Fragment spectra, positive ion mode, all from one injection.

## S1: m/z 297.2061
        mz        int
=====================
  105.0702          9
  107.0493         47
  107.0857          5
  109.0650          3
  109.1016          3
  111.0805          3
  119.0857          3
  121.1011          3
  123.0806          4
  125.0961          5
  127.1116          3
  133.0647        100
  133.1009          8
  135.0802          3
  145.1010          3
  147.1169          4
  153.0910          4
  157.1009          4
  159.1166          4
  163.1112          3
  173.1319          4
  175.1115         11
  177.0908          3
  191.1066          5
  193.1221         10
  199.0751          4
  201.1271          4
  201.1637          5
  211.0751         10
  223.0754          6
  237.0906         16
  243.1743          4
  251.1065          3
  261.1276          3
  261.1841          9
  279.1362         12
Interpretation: By mass alone: 133.1009 C10H13+, 107.0493 C7H7O+, 105.0702 C8H9+. tR 3.0 min.

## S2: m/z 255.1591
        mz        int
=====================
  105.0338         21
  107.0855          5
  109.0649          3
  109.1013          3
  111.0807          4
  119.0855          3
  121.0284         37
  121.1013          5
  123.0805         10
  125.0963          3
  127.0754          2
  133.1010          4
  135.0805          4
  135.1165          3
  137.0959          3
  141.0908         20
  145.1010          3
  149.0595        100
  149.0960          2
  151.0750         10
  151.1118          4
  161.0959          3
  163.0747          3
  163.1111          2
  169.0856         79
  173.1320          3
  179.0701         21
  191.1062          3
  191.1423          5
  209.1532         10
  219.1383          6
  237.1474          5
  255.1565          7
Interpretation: By mass alone: 141.0908 C8H13O2+, 123.0805 C8H11O+. tR 3.0 min.

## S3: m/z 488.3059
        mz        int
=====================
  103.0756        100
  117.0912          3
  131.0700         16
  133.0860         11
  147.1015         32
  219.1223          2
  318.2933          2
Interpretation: By mass alone: 147.1015 C7H15O3+, 133.0860 C6H13O3+, 131.0700 C6H11O3+, 103.0756 C5H11O2+. tR 3.0 min.

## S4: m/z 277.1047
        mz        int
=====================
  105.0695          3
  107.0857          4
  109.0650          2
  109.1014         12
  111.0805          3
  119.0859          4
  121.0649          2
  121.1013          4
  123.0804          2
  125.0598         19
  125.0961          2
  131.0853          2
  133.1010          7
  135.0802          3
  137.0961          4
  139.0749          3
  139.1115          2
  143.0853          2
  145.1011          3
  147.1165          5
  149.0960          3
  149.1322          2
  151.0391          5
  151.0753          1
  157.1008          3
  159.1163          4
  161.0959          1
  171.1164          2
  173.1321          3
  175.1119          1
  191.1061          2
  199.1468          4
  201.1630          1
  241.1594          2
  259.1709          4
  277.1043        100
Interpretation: By mass alone: 171.1164 C13H15+, 159.1163 C12H15+, 149.1322 C11H17+, 149.0960 C10H13O+, 147.1165 C11H15+, 145.1011 C11H13+, 139.1115 C9H15O+, 137.0961 C9H13O+, 135.0802 C9H11O+, 133.1010 C10H13+, 131.0853 C10H11+, 125.0961 C8H13O+, 125.0598 C7H9O2+, 123.0804 C8H11O+, 121.1013 C9H13+, 121.0649 C8H9O+, 119.0859 C9H11+, 111.0805 C7H11O+, 109.1014 C8H13+, 109.0650 C7H9O+, 107.0857 C8H11+, 105.0695 C8H9+. tR 3.0 min.

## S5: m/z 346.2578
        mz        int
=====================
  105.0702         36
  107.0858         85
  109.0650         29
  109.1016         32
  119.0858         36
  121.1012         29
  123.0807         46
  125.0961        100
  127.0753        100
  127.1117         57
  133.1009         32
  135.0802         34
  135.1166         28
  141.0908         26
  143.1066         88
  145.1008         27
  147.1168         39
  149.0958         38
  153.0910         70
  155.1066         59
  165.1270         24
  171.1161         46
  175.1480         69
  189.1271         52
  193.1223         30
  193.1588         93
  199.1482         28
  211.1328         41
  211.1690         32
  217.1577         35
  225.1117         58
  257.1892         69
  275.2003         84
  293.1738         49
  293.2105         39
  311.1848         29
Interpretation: By mass alone: 155.1066 C9H15O2+, 147.1168 C11H15+, 145.1008 C11H13+, 143.1066 C8H15O2+, 141.0908 C8H13O2+, 135.1166 C10H15+, 135.0802 C9H11O+, 133.1009 C10H13+, 127.1117 C8H15O+, 127.0753 C7H11O2+, 125.0961 C8H13O+, 123.0807 C8H11O+, 121.1012 C9H13+, 119.0858 C9H11+, 109.1016 C8H13+, 109.0650 C7H9O+, 107.0858 C8H11+, 105.0702 C8H9+. tR 3.0 min.

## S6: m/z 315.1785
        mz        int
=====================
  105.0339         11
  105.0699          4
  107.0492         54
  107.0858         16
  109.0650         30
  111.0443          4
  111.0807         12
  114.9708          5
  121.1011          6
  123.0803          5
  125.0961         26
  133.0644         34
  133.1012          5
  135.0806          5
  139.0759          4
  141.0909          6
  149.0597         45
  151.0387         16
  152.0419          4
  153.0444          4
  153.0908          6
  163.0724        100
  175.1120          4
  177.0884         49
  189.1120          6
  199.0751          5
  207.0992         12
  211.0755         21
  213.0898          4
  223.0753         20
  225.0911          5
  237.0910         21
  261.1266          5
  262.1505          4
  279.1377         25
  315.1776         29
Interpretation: By mass alone: 141.0909 C8H13O2+, 135.0806 C9H11O+, 125.0961 C8H13O+, 121.1011 C9H13+, 111.0807 C7H11O+, 109.0650 C7H9O+, 107.0858 C8H11+, 107.0492 C7H7O+. tR 3.0 min.

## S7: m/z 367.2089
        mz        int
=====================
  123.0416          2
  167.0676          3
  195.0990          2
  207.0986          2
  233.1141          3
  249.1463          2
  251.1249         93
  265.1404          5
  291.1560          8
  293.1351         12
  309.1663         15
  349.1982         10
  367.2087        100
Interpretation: No annotation. tR 3.0 min.

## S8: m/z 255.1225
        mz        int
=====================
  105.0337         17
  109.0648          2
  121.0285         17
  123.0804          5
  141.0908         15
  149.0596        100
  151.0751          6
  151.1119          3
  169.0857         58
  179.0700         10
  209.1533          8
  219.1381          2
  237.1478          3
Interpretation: By mass alone: 141.0908 C8H13O2+. tR 3.0 min.

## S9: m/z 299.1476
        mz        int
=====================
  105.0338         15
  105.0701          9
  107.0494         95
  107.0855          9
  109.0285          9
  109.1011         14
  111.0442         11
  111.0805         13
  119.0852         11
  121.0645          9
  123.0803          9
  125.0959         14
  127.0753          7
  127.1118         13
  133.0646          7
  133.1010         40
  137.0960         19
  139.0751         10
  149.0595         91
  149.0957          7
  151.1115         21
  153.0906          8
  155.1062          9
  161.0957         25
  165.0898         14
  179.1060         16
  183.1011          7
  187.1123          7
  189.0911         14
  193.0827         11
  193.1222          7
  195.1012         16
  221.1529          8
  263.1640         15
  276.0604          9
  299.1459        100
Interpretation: By mass alone: 151.1115 C10H15O+, 149.0957 C10H13O+, 137.0960 C9H13O+, 133.1010 C10H13+, 127.1118 C8H15O+, 127.0753 C7H11O2+, 125.0959 C8H13O+, 123.0803 C8H11O+, 121.0645 C8H9O+, 119.0852 C9H11+, 111.0805 C7H11O+, 111.0442 C6H7O2+, 109.1011 C8H13+, 109.0285 C6H5O2+, 107.0855 C8H11+, 107.0494 C7H7O+, 105.0701 C8H9+. tR 3.0 min.

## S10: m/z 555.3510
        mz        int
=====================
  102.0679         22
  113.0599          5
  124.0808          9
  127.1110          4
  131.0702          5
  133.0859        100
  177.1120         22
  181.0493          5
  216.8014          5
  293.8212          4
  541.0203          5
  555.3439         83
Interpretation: By mass alone: 133.0859 C6H13O3+, 113.0599 C6H9O2+. Often a marker: 133.0859 (polyethylene glycol unit); isomers are possible. tR 3.1 min.

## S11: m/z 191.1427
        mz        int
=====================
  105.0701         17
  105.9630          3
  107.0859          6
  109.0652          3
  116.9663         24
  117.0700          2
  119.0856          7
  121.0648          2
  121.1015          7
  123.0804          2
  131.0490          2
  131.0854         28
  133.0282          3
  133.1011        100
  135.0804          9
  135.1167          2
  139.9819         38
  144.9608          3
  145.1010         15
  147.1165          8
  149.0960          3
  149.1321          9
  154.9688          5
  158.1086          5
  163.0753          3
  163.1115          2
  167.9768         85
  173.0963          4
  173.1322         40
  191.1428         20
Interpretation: By mass alone: 173.1322 C13H17+, 149.1321 C11H17+, 147.1165 C11H15+, 145.1010 C11H13+, 135.0804 C9H11O+, 133.1011 C10H13+, 131.0854 C10H11+, 121.1015 C9H13+, 119.0856 C9H11+, 107.0859 C8H11+, 105.0701 C8H9+. tR 3.1 min.

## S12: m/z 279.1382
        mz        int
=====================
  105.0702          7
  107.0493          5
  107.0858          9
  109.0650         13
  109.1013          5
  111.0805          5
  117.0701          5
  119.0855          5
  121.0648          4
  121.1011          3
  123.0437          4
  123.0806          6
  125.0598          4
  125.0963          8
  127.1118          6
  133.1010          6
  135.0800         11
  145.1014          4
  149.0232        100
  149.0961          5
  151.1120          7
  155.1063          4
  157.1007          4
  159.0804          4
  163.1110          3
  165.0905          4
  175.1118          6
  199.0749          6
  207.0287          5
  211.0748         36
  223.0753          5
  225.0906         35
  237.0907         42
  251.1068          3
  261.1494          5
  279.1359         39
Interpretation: Reads as calcium adduct ion (CaC12H28O2Cl+). tR 3.1 min.

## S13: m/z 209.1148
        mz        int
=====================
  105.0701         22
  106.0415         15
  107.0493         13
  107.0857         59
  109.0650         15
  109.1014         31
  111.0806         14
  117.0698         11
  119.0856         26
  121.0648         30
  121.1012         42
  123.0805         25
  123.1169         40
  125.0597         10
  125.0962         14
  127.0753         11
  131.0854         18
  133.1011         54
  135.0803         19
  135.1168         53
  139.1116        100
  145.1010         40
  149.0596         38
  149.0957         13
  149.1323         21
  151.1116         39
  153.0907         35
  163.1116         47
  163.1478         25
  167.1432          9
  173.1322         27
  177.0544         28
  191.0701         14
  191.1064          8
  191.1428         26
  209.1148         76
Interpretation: By mass alone: 139.1116 C9H15O+, 135.0803 C9H11O+, 127.0753 C7H11O2+, 125.0962 C8H13O+, 123.1169 C9H15+, 111.0806 C7H11O+, 109.1014 C8H13+. tR 3.1 min.

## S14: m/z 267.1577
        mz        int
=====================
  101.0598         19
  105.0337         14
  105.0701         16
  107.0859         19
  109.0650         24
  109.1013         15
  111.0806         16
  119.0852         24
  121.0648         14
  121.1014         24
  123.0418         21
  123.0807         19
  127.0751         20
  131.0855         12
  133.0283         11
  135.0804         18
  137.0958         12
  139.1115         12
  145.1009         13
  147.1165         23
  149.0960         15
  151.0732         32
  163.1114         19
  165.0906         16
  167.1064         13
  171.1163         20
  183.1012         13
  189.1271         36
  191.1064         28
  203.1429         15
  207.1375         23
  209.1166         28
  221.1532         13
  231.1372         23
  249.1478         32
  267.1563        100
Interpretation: By mass alone: 163.1114 C11H15O+, 149.0960 C10H13O+, 147.1165 C11H15+, 145.1009 C11H13+, 139.1115 C9H15O+, 137.0958 C9H13O+, 135.0804 C9H11O+, 131.0855 C10H11+, 127.0751 C7H11O2+, 123.0807 C8H11O+, 121.1014 C9H13+, 121.0648 C8H9O+, 119.0852 C9H11+, 111.0806 C7H11O+, 109.1013 C8H13+, 109.0650 C7H9O+, 107.0859 C8H11+, 105.0701 C8H9+, 101.0598 C5H9O2+. tR 3.1 min.

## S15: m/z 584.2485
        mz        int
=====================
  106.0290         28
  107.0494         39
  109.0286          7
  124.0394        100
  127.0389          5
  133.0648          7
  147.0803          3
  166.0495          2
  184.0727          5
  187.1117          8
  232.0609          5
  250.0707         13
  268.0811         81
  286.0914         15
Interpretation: By mass alone: 127.0389 C6H7O3+, 124.0394 C6H6NO2+, 109.0286 C6H5O2+, 107.0494 C7H7O+. tR 3.2 min.

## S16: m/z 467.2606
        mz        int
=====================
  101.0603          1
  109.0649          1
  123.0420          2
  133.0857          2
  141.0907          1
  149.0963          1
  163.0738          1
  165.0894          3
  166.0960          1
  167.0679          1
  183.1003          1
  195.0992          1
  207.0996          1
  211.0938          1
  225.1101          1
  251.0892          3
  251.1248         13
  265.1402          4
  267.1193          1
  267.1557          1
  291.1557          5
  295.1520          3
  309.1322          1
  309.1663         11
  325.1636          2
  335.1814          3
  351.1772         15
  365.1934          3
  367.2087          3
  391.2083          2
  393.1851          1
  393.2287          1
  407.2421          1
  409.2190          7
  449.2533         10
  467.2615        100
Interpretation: By mass alone: 149.0963 C10H13O+, 141.0907 C8H13O2+, 133.0857 C6H13O3+, 109.0649 C7H9O+, 101.0603 C5H9O2+. tR 3.2 min.

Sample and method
Organisms in the study include: Homo sapiens, Felis catus
MS platform: qExactive
Extract: 70% methanol swab extract
Method: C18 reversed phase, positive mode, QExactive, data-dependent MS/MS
Data set: Fermentation Festival Samples GNPS
Accession: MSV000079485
